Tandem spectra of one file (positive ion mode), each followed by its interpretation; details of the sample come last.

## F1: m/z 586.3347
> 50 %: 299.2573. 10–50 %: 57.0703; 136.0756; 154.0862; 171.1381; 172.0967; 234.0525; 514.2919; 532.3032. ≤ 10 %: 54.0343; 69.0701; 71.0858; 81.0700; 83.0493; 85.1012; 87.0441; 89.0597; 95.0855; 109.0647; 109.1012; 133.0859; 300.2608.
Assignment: Formula candidates: C26H53NO11P+ (96% of fragment height); C31H49NNaO8+ (96% of fragment height). Precursor loses 3 H2O to 532.3032. Fragments with one fitting formula: 172.0967 C8H14NO3+, 171.1381 C10H19O2+, 154.0862 C8H12NO2+, 136.0756 C8H10NO+, 109.0647 C7H9O+, 95.0855 C7H11+, 89.0597 C4H9O2+, 85.1012 C6H13+, 83.0493 C5H7O+, 81.0700 C6H9+, 71.0858 C5H11+, 57.0703 C4H9+. Retention time: 347 s.

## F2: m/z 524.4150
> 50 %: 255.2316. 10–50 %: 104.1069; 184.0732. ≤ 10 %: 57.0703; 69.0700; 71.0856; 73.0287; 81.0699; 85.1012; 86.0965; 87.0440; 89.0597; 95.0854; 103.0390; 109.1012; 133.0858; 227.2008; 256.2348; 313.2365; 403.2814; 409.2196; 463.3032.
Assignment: Formula candidates: C27H58NO8+ (80% of fragment height). Assuming C27H58NO8+: main product ions: 255.2316 C16H31O2+, 103.0390 C4H7O3+. Retention time: 438 s.

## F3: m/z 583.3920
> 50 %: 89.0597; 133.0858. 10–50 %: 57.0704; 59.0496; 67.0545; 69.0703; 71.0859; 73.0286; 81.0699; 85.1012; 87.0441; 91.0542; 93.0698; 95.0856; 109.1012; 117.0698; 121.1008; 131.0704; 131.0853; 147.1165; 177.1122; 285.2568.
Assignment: Formula candidates: C31H55N2O8+ (100% of fragment height). Fragments with one fitting formula: 147.1165 C11H15+, 131.0853 C10H11+, 131.0704 C6H11O3+, 121.1008 C9H13+, 117.0698 C9H9+, 109.1012 C8H13+, 95.0856 C7H11+, 93.0698 C7H9+, 91.0542 C7H7+, 89.0597 C4H9O2+, 87.0441 C4H7O2+, 85.1012 C6H13+, 81.0699 C6H9+, 73.0286 C3H5O2+, 71.0859 C5H11+, 69.0703 C5H9+, 67.0545 C5H7+, 59.0496 C3H7O+, 57.0704 C4H9+. Retention time: 447 s.

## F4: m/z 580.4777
> 50 %: 311.2934 [C20H39O2+]. 10–50 %: 103.0752 [C5H11O2+]; 312.2961. ≤ 10 %: 59.0495 [C3H7O+]; 95.0855; 105.1044; 118.0632; 248.0682; 338.1671; 395.1514; 398.8490.
Assignment: Likely CCCCCCCCCCCCCCCCCC(=O)OCCOCCOCCOCCOCCOCCOC or a close isomer (C31H62O8, [M+NH4]+). Likely class: Fatty Acyls. Retention time: 538 s.
Ranked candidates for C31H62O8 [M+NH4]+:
  CCCCCCCCCCCCCCCCCC(=O)OCCOCCOCCOCCOCCOCCOC, p=70%
  none of these, p=30%

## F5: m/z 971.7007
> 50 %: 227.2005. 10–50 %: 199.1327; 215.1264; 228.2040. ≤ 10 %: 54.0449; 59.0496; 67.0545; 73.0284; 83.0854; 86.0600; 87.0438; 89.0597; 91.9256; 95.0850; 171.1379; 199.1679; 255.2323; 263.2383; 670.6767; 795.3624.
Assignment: Fragments with one fitting formula: 171.1379 C10H19O2+, 89.0597 C4H9O2+, 87.0438 C4H7O2+, 86.0600 C4H8NO+, 59.0496 C3H7O+. Retention time: 565 s.

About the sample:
Sample origin: Homo sapiens
Mass spectrometer: Q Exactive
Study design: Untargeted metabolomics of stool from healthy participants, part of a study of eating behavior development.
This injection: material: stool; extract: ethanol-water (9:1); method: C18 RP-UHPLC, Q Exactive, positive mode; clinical group: healthy
Dataset: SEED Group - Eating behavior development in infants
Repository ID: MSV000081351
